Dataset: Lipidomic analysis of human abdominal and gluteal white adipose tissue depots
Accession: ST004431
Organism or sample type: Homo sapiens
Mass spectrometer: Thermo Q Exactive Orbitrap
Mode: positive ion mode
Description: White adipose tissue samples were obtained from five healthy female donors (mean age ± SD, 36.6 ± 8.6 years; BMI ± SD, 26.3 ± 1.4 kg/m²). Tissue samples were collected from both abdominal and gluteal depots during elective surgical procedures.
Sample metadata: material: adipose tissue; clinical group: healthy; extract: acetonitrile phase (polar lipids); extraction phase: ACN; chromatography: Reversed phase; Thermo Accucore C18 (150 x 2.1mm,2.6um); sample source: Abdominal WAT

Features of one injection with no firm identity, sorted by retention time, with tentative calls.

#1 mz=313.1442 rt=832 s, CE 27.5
strong (>30%): 91.0549 [C7H7+]
medium (5-30%): 57.0708 [C4H9+] 71.0863 [C5H11+] 81.0706 [C6H9+] 85.1018 [C6H13+] 95.0862 [C7H11+] 97.1019 [C7H13+] 109.1017 [C8H13+] 149.0237 [C8H5O3+] 191.0708 [C11H11O3+] 209.0813 [C11H13O4+]
weak (<5%): 57.0344 59.0500 [C3H7O+] 67.0551 69.0708 [C5H9+] 83.0862 [C6H11+] 96.9646 107.0862 123.1174 [C9H15+] 135.1171 137.1326 217.1956 271.2277
Interpretation: [M+H]+ of C19H20O4; probably Benzyl butyl phthalate, CCCCOC(=O)c1ccccc1C(=O)OCc1ccccc1 or a near isomer. Class: Benzene and substituted derivatives. (p = 0.86) The spectrum may be mixed.
Structure candidates for C19H20O4 [M+H]+, most likely first: 86% Benzyl butyl phthalate, CCCCOC(=O)c1ccccc1C(=O)OCc1ccccc1; 14% none of these

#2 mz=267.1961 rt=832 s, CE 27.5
strong (>30%): 98.9848 159.0420 249.1854 [C16H25O2+]
medium (5-30%): 57.0708 [C4H9+] 69.0707 [C5H9+] 81.0706 [C6H9+] 95.0862 [C7H11+] 109.0653 [C7H9O+] 109.1018 [C8H13+] 119.0858 [C9H11+] 121.1017 [C9H13+] 133.1016 [C10H13+] 137.0601 [C8H9O2+] 139.1121 [C9H15O+] 147.1171 [C11H15+] 149.1328 [C11H17+] 161.1329 [C12H17+] 163.1484 [C12H19+] 165.1276 [C11H17O+] 173.1329 [C13H17+] 177.1644 [C13H21+] 189.1645 [C14H21+] 203.1798 [C15H23+] 207.1748 [C14H23O+] 213.1641 [C16H21+] 221.1907 [C15H25O+] 231.1748 [C16H23O+] 267.1959 [C16H27O3+ (precursor)]
Interpretation: The ion is C16H27O3+. (p = 0.96)

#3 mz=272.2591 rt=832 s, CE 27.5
strong (>30%): 272.2589 [C16H34NO2+ (precursor)]
medium (5-30%): 58.0660 [C3H8N+] 104.0712 [C4H10NO2+]
weak (<5%): 57.0708 [C4H9+] 67.0549 68.0701 69.0786 71.0862 [C5H11+] 81.0705 [C6H9+] 83.0499 83.0863 85.1019 [C6H13+] 90.0556 [C3H8NO2+] 90.9773 95.0861 96.0894 96.9630 97.1019 109.1018 [C8H13+] 123.1172 [C9H15+] 135.0032 136.0066 195.1385 212.1650 220.1892 237.1853 254.2486 [C16H32NO+] 269.9164
Interpretation: Tentatively 2-(Dodecyldimethylammonio)acetate, CCCCCCCCCCCC[N+](C)(C)CC(=O)[O-] or a related isomer (C16H33NO2, [M+H]+). Class: Carboxylic acids and derivatives. (p = 0.69).
Structure candidates for C16H33NO2 [M+H]+, most likely first: 69% 2-(Dodecyldimethylammonio)acetate, CCCCCCCCCCCC[N+](C)(C)CC(=O)[O-]; 31% none of these

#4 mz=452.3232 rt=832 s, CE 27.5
strong (>30%): 89.0604 [C4H9O2+] 133.0863 [C6H13O3+] 145.1226 [C8H17O2+ from *CCOCCOCCCC] 155.0706 [C8H11O3+] 163.1332 [C8H19O3+ from *OCCOCCOCCCC]
medium (5-30%): 57.0707 [C4H9+ from *CCCC] 71.0863 [C5H11+] 96.9626 96.9655 101.0965 [C6H13O+ from *CCOCCCC] 107.0707 [C4H11O3+] 111.0447 [C6H7O2+] 149.1176 [C7H17O3+] 151.0967 [C6H15O4+] 157.0862 [C8H13O3+] 173.0814 [C8H13O4+] 177.1125 [C8H17O4+] 217.1077 [C10H17O5+] 239.1492 [C10H23O6+] 255.1596 261.1338 317.1964
weak (<5%): 69.0707 73.0655 85.1018 [C6H13+] 95.0861 120.0035 359.2614
Interpretation: Likely Bis[2-(2-butoxyethoxy)ethyl] hexandioate, CCCCOCCOCCOC(=O)CCCCC(=O)OCCOCCOCCCC (C22H42O8, [M+NH4]+). (p = 0.72).
Structure candidates for C22H42O8 [M+NH4]+, most likely first: 72% Bis[2-(2-butoxyethoxy)ethyl] hexandioate, CCCCOCCOCCOC(=O)CCCCC(=O)OCCOCCOCCCC; 28% none of these

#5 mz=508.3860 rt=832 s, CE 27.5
strong (>30%): 89.0604 [C4H9O2+] 133.0863 [C6H13O3+] 135.1172 [C10H15+]
medium (5-30%): 57.0707 [C4H9+] 69.0707 [C5H9+] 83.0862 [C6H11+] 90.9773 95.0862 [C7H11+] 96.9630 107.0861 [C8H11+] 107.9676 109.1017 [C8H13+] 121.1015 [C9H13+] 149.1176 [C7H17O3+] 149.1329 [C11H17+] 151.0971 [C6H15O4+] 153.1278 [C10H17O+] 177.1126 [C8H17O4+] 191.1797 [C14H23+] 195.1234 [C8H19O5+] 218.9205 239.1490 [C10H23O6+] 283.1759 [C12H27O7+] 372.1664
weak (<5%): 82.9457 93.0704 [C7H9+] 159.0831 209.1908 [C14H25O+]
Interpretation: Likely formula C26H50O8 ([M+NH4]+, ion C26H54NO8+). (p = 0.77)

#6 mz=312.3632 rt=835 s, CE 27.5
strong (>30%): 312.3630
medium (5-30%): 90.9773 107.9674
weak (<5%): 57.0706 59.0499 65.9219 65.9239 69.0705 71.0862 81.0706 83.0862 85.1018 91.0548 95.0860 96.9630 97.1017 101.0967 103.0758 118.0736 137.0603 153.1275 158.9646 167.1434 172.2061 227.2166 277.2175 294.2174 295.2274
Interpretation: Best ion formula, uncertain: C21H46N+. This spectrum alone may not be enough to confirm it.

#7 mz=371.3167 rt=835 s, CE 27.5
strong (>30%): 71.0863 [C5H11+] 101.0603 [C5H9O2+] 111.0446 [C6H7O2+] 129.0550 [C6H9O3+] 147.0655 [C6H11O4+] 268.2640
medium (5-30%): 57.0708 [C4H9+] 73.0476 81.0706 [C6H9+] 82.9456 89.0603 90.9772 91.0580 96.9648 133.0862 133.1047 164.9209 171.1021 [C9H15O3+] 189.1123 [C9H17O4+] 231.1595 [C12H23O4+] 285.0105 329.0849 345.0688
weak (<5%): 55.0550 [C4H7+] 67.0551 [C5H7+] 69.0706 80.9485 107.9674
Interpretation: Tentatively Di(2-ethylhexyl) adipate, CCCCC(CC)COC(=O)CCCCC(=O)OCC(CC)CCCC (C22H42O4, [M+H]+). (p = 0.67) The spectrum may be mixed.
Structure candidates for C22H42O4 [M+H]+, most likely first: 67% Di(2-ethylhexyl) adipate, CCCCC(CC)COC(=O)CCCCC(=O)OCC(CC)CCCC; 8% Dioctyl adipate, CCCCCCCCOC(=O)CCCCC(=O)OCCCCCCCC; 25% none of these

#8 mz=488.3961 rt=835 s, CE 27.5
strong (>30%): 57.0708 [C4H9+] 80.9485 90.9772 127.1122 [C8H15O+] 158.9643 216.9232 327.2534 [C19H35O4+]
medium (5-30%): 89.0604 95.0861 [C7H11+] 96.9624 96.9656 109.1018 [C8H13+] 133.0865 145.1227 [C8H17O2+] 159.1022 [C8H15O3+] 215.1284 [C11H19O4+] 226.9518 313.2742 [C19H37O3+] 453.3258 453.3586 [C27H49O5+]
weak (<5%): 67.0551 [C5H7+] 83.0862 107.0709 133.9096 205.1803 321.7836 360.0878 369.2971
Interpretation: Best ion formula, uncertain: C27H54NO6+.

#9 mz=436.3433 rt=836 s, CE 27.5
strong (>30%): 149.0236 [C8H5O3+] 164.9209 232.9082
medium (5-30%): 57.0708 [C4H9+] 71.0863 [C5H11+] 89.0604 96.9223 96.9633 167.0341 [C8H7O4+] 191.0707 [C11H11O3+] 195.1234 209.0814 [C11H13O4+]
weak (<5%): 71.9510 76.9567 90.0229 173.1467 191.0996 300.8962
Interpretation: Tentatively Diisononyl phthalate, CC(C)CCCCCCOC(=O)c1ccccc1C(=O)OCCCCCCC(C)C or a related isomer (C26H42O4, [M+NH4]+). Class: Benzene and substituted derivatives. (p = 0.68).
Structure candidates for C26H42O4 [M+NH4]+, most likely first: 27% Diisononyl phthalate, CC(C)CCCCCCOC(=O)c1ccccc1C(=O)OCCCCCCC(C)C; 3% 3-O-pentadecyl 1-O-propyl benzene-1,3-dicarboxylate, CCCCCCCCCCCCCCCOC(=O)c1cccc(C(=O)OCCC)c1; 3% Dinonyl phthalate, CCCCCCCCCOC(=O)c1ccccc1C(=O)OCCCCCCCCC; 3% Octyl decyl phthalate, CCCCCCCCCCOC(=O)c1ccccc1C(=O)OCCCCCCCC; 64% none of these

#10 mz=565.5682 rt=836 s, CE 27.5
strong (>30%): 282.2797 [C18H36NO+] 310.3109 [C20H40NO+]
medium (5-30%): 281.2957 [C18H37N2+] 299.3061 [C18H39N2O+] 309.3269 [C20H41N2+] 327.3375 [C20H43N2O+]
weak (<5%): 57.0707 81.0708 85.1021 95.0864 96.9651 109.1019
Interpretation: [M+H]+ of C36H72N2O2; probably N-[2-(hexadecanoylamino)ethyl]octadecanamide, CCCCCCCCCCCCCCCCCC(=O)NCCNC(=O)CCCCCCCCCCCCCCC or a near isomer. (p = 0.73).
Structure candidates for C36H72N2O2 [M+H]+, most likely first: 73% N-[2-(hexadecanoylamino)ethyl]octadecanamide, CCCCCCCCCCCCCCCCCC(=O)NCCNC(=O)CCCCCCCCCCCCCCC; 27% none of these

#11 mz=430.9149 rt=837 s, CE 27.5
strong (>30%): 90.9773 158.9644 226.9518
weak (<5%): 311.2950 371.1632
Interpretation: Probably not a sample metabolite as such: salt cluster ion, C6H6O12Na7+. (p = 0.84)

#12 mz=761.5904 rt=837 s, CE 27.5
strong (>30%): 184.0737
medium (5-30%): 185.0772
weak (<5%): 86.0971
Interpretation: Probably PC 34:1, C42H82NO8P, as [M+H]+. The selected precursor is its M+1 isotope peak. (p = 0.87)

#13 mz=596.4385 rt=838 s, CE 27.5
strong (>30%): 89.0603 [C4H9O2+] 133.0863 [C6H13O3+] 135.1171 [C10H15+]
medium (5-30%): 69.0706 [C5H9+] 83.0861 [C6H11+] 93.0705 [C7H9+] 95.0861 [C7H11+] 96.9641 107.0708 [C4H11O3+] 107.0859 [C8H11+] 109.1016 [C8H13+] 121.1016 [C9H13+] 149.1177 [C7H17O3+] 149.1328 [C11H17+] 153.1275 [C10H17O+] 177.1124 [C8H17O4+] 191.1797 [C14H23+] 195.1232 [C8H19O5+] 239.1496 [C10H23O6+] 283.1760 [C12H27O7+]
weak (<5%): 71.0863 73.0655 87.0812 97.1018 [C7H13+] 119.0860 123.1171 209.1910 226.9507
Interpretation: Best ion formula, uncertain: C30H62NO10+. (p = 0.52)

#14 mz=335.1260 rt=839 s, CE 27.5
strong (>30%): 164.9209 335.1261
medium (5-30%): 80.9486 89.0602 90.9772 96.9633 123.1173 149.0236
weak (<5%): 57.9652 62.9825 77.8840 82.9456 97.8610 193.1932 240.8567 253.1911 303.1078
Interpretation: The ion is C19H20NaO4+. Another ion of the same compound would help confirm this.

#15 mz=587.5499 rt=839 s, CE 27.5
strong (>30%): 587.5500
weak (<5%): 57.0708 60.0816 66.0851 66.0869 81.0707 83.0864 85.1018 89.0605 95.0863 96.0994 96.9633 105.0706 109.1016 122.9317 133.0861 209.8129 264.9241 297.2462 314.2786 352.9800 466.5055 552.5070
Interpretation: The ion is C36H72N2NaO2+. Another ion of the same compound would help confirm this.

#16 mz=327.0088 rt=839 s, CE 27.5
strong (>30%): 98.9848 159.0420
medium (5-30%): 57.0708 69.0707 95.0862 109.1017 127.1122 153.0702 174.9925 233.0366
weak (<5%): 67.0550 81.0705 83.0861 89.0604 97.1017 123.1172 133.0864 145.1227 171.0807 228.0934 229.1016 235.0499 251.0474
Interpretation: Best ion formula, uncertain: C9H19Cl3O4P+. The spectrum may be mixed.

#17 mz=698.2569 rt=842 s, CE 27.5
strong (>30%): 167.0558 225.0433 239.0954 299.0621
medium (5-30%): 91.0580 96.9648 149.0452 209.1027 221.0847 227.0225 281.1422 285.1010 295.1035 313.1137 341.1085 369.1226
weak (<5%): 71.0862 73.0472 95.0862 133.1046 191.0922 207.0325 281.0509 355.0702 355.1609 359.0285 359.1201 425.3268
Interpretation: Likely siloxane background ion. (p = 0.95)

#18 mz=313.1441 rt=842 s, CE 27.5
strong (>30%): 91.0549 [C7H7+]
medium (5-30%): 57.0708 [C4H9+] 59.0500 [C3H7O+] 71.0863 [C5H11+] 81.0705 [C6H9+] 83.0863 [C6H11+] 85.1018 [C6H13+] 95.0861 [C7H11+] 109.1016 [C8H13+] 149.0236 [C8H5O3+] 191.0708 [C11H11O3+] 209.0814 [C11H13O4+]
weak (<5%): 62.9825 67.0551 69.0706 96.9641 97.1018 [C7H13+] 111.1175 121.1015 123.1171 133.1015
Interpretation: [M+H]+ of C19H20O4; probably Benzyl butyl phthalate, CCCCOC(=O)c1ccccc1C(=O)OCc1ccccc1 or a near isomer. (p = 0.88) The spectrum may be mixed.
Structure candidates for C19H20O4 [M+H]+, most likely first: 88% Benzyl butyl phthalate, CCCCOC(=O)c1ccccc1C(=O)OCc1ccccc1; 12% none of these

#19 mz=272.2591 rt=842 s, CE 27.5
strong (>30%): 272.2588 [C16H34NO2+ (precursor)]
medium (5-30%): 58.0660 [C3H8N+] 104.0711 [C4H10NO2+]
weak (<5%): 57.0708 [C4H9+] 67.0549 71.0863 [C5H11+] 79.0549 81.0705 [C6H9+] 83.0862 [C6H11+] 85.1019 [C6H13+] 90.0556 [C3H8NO2+] 90.9772 95.0860 [C7H11+] 96.9629 96.9655 109.0653 [C7H9O+] 109.1015 [C8H13+] 135.0031 136.0065 152.1518 195.1380 212.1650 237.1492 237.1849 254.2116 260.9557
Interpretation: Tentatively 2-(Dodecyldimethylammonio)acetate, CCCCCCCCCCCC[N+](C)(C)CC(=O)[O-] or a related isomer (C16H33NO2, [M+H]+). (p = 0.69).
Structure candidates for C16H33NO2 [M+H]+, most likely first: 69% 2-(Dodecyldimethylammonio)acetate, CCCCCCCCCCCC[N+](C)(C)CC(=O)[O-]; 31% none of these
